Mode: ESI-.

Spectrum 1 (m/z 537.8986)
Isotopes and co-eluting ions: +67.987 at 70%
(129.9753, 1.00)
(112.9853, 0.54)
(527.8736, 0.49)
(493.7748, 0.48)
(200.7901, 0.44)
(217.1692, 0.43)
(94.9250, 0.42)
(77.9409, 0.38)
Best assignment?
Likely inorganic or metal-containing ion. Eluted at 49 s. Energy setting: 35.

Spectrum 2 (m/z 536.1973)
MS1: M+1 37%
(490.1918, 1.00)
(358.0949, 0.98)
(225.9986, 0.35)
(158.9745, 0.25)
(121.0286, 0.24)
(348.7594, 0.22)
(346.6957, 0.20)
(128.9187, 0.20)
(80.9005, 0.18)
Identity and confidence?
Precursor loses CH2O2 to 490.1918. Candidate ion formulas, none certain: C26H34NO9S- (67% of fragment height). Eluted at 88 s. Energy setting: 35.

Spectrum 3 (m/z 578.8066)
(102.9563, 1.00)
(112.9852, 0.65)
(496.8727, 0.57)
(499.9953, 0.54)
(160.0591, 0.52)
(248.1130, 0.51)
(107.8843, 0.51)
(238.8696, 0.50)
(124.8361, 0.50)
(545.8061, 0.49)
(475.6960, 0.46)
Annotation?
Likely inorganic or metal-containing ion. The spectrum may be mixed. Eluted at 52 s. Energy setting: 35.

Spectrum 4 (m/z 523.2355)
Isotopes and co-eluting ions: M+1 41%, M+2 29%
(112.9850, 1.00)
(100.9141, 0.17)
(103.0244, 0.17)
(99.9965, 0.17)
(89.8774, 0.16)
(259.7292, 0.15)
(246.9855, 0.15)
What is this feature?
Candidate ion formulas, none certain: C28H35ClF3N2O2- (65% of fragment height). Eluted at 92 s. Energy setting: 35.

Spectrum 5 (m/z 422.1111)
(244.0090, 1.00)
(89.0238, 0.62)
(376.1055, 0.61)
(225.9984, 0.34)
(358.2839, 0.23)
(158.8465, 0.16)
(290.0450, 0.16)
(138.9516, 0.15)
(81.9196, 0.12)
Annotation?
Precursor loses CH2O2 to 376.1055. Candidate ion formulas, none certain: C19H20NO10- (69% of fragment height); C16H26NO8P2- (76% of fragment height). The spectrum may be mixed. Eluted at 88 s. Energy setting: 35.

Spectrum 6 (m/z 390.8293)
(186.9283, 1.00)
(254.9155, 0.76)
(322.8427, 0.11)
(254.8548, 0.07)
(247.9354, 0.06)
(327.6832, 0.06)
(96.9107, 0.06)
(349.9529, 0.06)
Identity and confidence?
Likely inorganic or metal-containing ion. The spectrum may be mixed. Eluted at 10 s. Energy setting: 35.

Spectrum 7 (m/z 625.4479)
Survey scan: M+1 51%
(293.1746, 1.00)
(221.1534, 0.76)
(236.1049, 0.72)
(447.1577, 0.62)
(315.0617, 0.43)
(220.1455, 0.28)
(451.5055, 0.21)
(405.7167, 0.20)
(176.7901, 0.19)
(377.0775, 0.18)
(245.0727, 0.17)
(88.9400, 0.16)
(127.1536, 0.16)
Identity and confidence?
Candidate ion formulas, none certain: C32H66O9P- (56% of fragment height). Eluted at 87 s. Energy setting: 35.

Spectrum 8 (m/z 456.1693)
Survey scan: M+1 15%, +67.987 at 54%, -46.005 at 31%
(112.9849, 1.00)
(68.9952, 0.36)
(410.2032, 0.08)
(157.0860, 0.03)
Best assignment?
Unassigned. Eluted at 98 s. Energy setting: 35.

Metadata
Species: Homo sapiens
Mass spectrometer: Obitrap ID-X Tribrid
Method: HILIC, negative ESI, metabolomics
Clinical group: deceased body donor
Decomposition stage: Fresh
Material: tibial bone
Time: 2-10 days (fresh, pre-placement)
Dataset: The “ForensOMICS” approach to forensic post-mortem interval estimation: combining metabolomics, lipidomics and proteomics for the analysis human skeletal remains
